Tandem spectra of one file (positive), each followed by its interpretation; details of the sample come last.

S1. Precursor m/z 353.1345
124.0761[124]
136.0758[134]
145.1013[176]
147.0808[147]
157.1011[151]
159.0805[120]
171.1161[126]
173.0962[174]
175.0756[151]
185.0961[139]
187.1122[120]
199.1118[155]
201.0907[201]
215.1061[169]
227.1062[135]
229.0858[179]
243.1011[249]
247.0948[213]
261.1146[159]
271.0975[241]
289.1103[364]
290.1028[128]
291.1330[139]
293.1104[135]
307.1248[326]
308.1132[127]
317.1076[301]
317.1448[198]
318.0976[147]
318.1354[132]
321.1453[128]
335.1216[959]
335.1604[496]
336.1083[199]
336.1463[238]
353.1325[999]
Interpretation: Tentative composition C16H21N2O7+. Observed at 190 s.

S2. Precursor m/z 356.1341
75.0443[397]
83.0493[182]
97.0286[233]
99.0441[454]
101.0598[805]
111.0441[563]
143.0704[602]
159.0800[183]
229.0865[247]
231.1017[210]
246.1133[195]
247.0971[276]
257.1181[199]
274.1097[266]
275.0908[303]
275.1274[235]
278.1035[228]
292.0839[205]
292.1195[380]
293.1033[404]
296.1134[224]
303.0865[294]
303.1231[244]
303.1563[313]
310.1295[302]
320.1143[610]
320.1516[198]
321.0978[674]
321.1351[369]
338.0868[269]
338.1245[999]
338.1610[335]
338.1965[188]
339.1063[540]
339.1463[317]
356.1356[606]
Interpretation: Ion C16H22NO8+, likely [M+H]+ of C16H21NO8; structure open. Estimated probability 0.71. Observed at 191 s.
Annotated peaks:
  m/z 356.1356 C16H22NO8+ (precursor)
  m/z 338.1245 C16H20NO7+
  m/z 321.0978 C16H17O7+
  m/z 310.1295 C15H20NO6+
  m/z 303.0865 C16H15O6+
  m/z 296.1134 C14H18NO6+
  m/z 275.0908 C15H15O5+
  m/z 247.0971 C14H15O4+
  m/z 246.1133 C14H16NO3+
  m/z 231.1017 C14H15O3+
  m/z 229.0865 C14H13O3+
  m/z 159.0800 C11H11O+
  m/z 143.0704 C7H11O3+
  m/z 111.0441 C6H7O2+
  m/z 101.0598 C5H9O2+
  m/z 99.0441 C5H7O2+
  m/z 97.0286 C5H5O2+
  m/z 83.0493 C5H7O+
  m/z 75.0443 C3H7O2+

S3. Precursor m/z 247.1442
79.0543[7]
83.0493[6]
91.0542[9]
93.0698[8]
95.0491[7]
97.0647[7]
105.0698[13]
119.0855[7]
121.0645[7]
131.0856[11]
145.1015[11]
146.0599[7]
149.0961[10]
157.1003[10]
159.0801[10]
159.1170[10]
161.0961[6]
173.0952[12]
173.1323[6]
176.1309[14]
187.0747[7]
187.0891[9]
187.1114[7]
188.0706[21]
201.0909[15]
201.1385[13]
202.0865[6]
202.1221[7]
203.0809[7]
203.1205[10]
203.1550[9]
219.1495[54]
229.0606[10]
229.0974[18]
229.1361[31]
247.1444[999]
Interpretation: Tentative composition C14H19N2O2+. Estimated probability 0.84. Observed at 192 s.
Annotated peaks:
  m/z 247.1444 C14H19N2O2+ (precursor)
  m/z 219.1495 C13H19N2O+
  m/z 203.1550 C13H19N2+
  m/z 203.0809 C11H11N2O2+
  m/z 202.1221 C13H16NO+
  m/z 202.0865 C12H12NO2+
  m/z 201.1385 C13H17N2+
  m/z 201.0909 C13H13O2+
  m/z 188.0706 C11H10NO2+
  m/z 187.1114 C13H15O+
  m/z 187.0747 C12H11O2+
  m/z 176.1309 C11H16N2+•
  m/z 173.1323 C13H17+
  m/z 173.0952 C12H13O+
  m/z 161.0961 C11H13O+
  m/z 159.1170 C12H15+
  m/z 159.0801 C11H11O+
  m/z 157.1003 C12H13+
  m/z 149.0961 C10H13O+
  m/z 146.0599 C9H8NO+
  m/z 145.1015 C11H13+
  m/z 131.0856 C10H11+
  m/z 121.0645 C8H9O+
  m/z 119.0855 C9H11+
  m/z 105.0698 C8H9+
  m/z 97.0647 C6H9O+
  m/z 95.0491 C6H7O+
  m/z 93.0698 C7H9+
  m/z 91.0542 C7H7+
  m/z 83.0493 C5H7O+
  m/z 79.0543 C6H7+

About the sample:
Source given for the study: environmental samples
Acquired on: Q Exactive
Preparation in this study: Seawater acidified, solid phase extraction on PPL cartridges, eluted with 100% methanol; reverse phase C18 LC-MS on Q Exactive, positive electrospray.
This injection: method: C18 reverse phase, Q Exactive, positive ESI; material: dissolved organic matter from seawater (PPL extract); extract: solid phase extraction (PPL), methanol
Project: Lab ETNP 2017 and 2018
Tags: DOM, marine metabolomes
Accession: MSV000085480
